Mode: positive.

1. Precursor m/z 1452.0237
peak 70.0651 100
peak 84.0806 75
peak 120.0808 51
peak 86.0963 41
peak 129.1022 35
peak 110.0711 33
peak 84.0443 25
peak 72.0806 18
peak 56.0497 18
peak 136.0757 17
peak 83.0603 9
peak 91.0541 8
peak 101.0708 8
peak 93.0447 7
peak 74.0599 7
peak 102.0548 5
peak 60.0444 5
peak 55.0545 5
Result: Low-mass fragments fit 136.0757 C8H10NO+, 129.1022 C6H13N2O+, 120.0808 C8H10N+, 110.0711 C5H8N3+, 102.0548 C4H8NO2+, 101.0708 C4H9N2O+, 93.0447 C5H5N2+, 91.0541 C7H7+, 86.0963 C5H12N+, 84.0806 C5H10N+, 84.0443 C4H6NO+, 83.0603 C4H7N2+, 74.0599 C3H8NO+, 72.0806 C4H10N+, 70.0651 C4H8N+, 60.0444 C2H6NO+, 56.0497 C3H6N+. Often a marker: 136.0757 (tyrosine immonium), 120.0808 (phenylalanine immonium), 110.0711 (histidine immonium); isomers are possible. Formula: undetermined. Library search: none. RT = 5.4 min

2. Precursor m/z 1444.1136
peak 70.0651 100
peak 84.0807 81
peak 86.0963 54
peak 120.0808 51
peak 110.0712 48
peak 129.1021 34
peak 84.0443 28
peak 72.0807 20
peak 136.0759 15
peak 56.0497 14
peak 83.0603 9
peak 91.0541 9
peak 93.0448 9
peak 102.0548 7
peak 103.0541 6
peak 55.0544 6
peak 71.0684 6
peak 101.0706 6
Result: Low-mass fragments fit 136.0759 C8H10NO+, 129.1021 C6H13N2O+, 120.0808 C8H10N+, 110.0712 C5H8N3+, 103.0541 C8H7+, 102.0548 C4H8NO2+, 101.0706 C4H9N2O+, 93.0448 C5H5N2+, 91.0541 C7H7+, 86.0963 C5H12N+, 84.0807 C5H10N+, 84.0443 C4H6NO+, 83.0603 C4H7N2+, 72.0807 C4H10N+, 70.0651 C4H8N+, 56.0497 C3H6N+, 55.0544 C4H7+. Often a marker: 120.0808 (phenylalanine immonium), 110.0712 (histidine immonium), 86.0963 (leucine or isoleucine immonium); isomers are possible. Formula: undetermined. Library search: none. RT = 5.4 min

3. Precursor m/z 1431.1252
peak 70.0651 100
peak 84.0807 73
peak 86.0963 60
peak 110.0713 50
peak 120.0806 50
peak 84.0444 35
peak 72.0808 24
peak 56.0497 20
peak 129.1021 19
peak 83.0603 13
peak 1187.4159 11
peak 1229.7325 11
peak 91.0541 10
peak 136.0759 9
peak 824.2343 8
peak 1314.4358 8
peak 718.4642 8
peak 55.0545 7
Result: Low-mass fragments fit 136.0759 C8H10NO+, 129.1021 C6H13N2O+, 120.0806 C8H10N+, 110.0713 C5H8N3+, 91.0541 C7H7+, 86.0963 C5H12N+, 84.0807 C5H10N+, 84.0444 C4H6NO+, 83.0603 C4H7N2+, 72.0808 C4H10N+, 70.0651 C4H8N+, 56.0497 C3H6N+, 55.0545 C4H7+. Often a marker: 120.0806 (phenylalanine immonium), 110.0713 (histidine immonium), 86.0963 (leucine or isoleucine immonium); isomers are possible. Formula: undetermined. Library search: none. RT = 5.4 min

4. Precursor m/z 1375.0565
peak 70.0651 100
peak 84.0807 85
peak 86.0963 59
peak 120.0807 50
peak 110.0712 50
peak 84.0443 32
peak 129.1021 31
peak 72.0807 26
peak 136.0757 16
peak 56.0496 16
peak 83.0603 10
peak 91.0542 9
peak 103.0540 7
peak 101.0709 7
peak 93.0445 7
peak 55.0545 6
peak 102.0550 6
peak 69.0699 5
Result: Low-mass fragments fit 136.0757 C8H10NO+, 129.1021 C6H13N2O+, 120.0807 C8H10N+, 110.0712 C5H8N3+, 103.0540 C8H7+, 102.0550 C4H8NO2+, 101.0709 C4H9N2O+, 93.0445 C5H5N2+, 91.0542 C7H7+, 86.0963 C5H12N+, 84.0807 C5H10N+, 84.0443 C4H6NO+, 83.0603 C4H7N2+, 72.0807 C4H10N+, 70.0651 C4H8N+, 69.0699 C5H9+, 56.0496 C3H6N+, 55.0545 C4H7+. Often a marker: 136.0757 (tyrosine immonium), 120.0807 (phenylalanine immonium), 110.0712 (histidine immonium); isomers are possible. Formula: undetermined. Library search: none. RT = 5.4 min

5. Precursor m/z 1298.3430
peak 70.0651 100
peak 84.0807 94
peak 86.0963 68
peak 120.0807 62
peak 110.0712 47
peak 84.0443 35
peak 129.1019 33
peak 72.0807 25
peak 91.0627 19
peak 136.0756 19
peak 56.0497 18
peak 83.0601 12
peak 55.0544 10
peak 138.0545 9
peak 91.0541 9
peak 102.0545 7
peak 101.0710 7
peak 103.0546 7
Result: Low-mass fragments fit 138.0545 C7H8NO2+, 136.0756 C8H10NO+, 129.1019 C6H13N2O+, 120.0807 C8H10N+, 110.0712 C5H8N3+, 103.0546 C8H7+, 102.0545 C4H8NO2+, 101.0710 C4H9N2O+, 91.0541 C7H7+, 86.0963 C5H12N+, 84.0807 C5H10N+, 84.0443 C4H6NO+, 83.0601 C4H7N2+, 72.0807 C4H10N+, 70.0651 C4H8N+, 56.0497 C3H6N+, 55.0544 C4H7+. Often a marker: 136.0756 (tyrosine immonium), 120.0807 (phenylalanine immonium), 110.0712 (histidine immonium); isomers are possible. Formula: undetermined. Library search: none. RT = 5.4 min

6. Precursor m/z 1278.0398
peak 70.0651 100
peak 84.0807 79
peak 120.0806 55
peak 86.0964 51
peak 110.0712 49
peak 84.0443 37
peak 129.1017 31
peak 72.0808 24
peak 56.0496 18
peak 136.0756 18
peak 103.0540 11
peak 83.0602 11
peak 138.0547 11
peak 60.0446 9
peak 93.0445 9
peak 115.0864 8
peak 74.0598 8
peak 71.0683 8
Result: Low-mass fragments fit 138.0547 C7H8NO2+, 136.0756 C8H10NO+, 129.1017 C6H13N2O+, 120.0806 C8H10N+, 115.0864 C5H11N2O+, 110.0712 C5H8N3+, 103.0540 C8H7+, 93.0445 C5H5N2+, 86.0964 C5H12N+, 84.0807 C5H10N+, 84.0443 C4H6NO+, 83.0602 C4H7N2+, 74.0598 C3H8NO+, 72.0808 C4H10N+, 70.0651 C4H8N+, 60.0446 C2H6NO+, 56.0496 C3H6N+. Often a marker: 136.0756 (tyrosine immonium), 120.0806 (phenylalanine immonium), 110.0712 (histidine immonium); isomers are possible. Formula: undetermined. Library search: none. RT = 5.3 min

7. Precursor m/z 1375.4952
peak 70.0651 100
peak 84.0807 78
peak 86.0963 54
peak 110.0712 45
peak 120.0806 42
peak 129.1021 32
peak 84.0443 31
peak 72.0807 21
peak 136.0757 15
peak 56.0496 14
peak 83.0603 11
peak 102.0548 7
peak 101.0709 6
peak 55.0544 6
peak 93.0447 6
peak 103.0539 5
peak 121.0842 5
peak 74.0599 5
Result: Low-mass fragments fit 136.0757 C8H10NO+, 129.1021 C6H13N2O+, 120.0806 C8H10N+, 110.0712 C5H8N3+, 103.0539 C8H7+, 102.0548 C4H8NO2+, 101.0709 C4H9N2O+, 93.0447 C5H5N2+, 86.0963 C5H12N+, 84.0807 C5H10N+, 84.0443 C4H6NO+, 83.0603 C4H7N2+, 72.0807 C4H10N+, 70.0651 C4H8N+, 56.0496 C3H6N+, 55.0544 C4H7+. Often a marker: 120.0806 (phenylalanine immonium), 110.0712 (histidine immonium), 86.0963 (leucine or isoleucine immonium); isomers are possible. Formula: undetermined. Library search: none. RT = 5.3 min

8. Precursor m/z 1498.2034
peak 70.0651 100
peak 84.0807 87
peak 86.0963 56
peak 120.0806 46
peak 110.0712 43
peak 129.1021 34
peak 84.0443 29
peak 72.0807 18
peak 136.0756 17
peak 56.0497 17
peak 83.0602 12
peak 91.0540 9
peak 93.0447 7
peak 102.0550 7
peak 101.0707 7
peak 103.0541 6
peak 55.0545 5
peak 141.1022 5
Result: Low-mass fragments fit 136.0756 C8H10NO+, 129.1021 C6H13N2O+, 120.0806 C8H10N+, 110.0712 C5H8N3+, 103.0541 C8H7+, 102.0550 C4H8NO2+, 101.0707 C4H9N2O+, 93.0447 C5H5N2+, 91.0540 C7H7+, 86.0963 C5H12N+, 84.0807 C5H10N+, 84.0443 C4H6NO+, 83.0602 C4H7N2+, 72.0807 C4H10N+, 70.0651 C4H8N+, 56.0497 C3H6N+, 55.0545 C4H7+. Often a marker: 136.0756 (tyrosine immonium), 120.0806 (phenylalanine immonium), 110.0712 (histidine immonium); isomers are possible. Formula: undetermined. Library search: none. RT = 5.4 min

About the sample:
Sample origin: Mus musculus
Instrument: Q Exactive
Sample metadata: extract: 70% methanol; material: blood serum
Project: BAAT knockout mouse metabolome
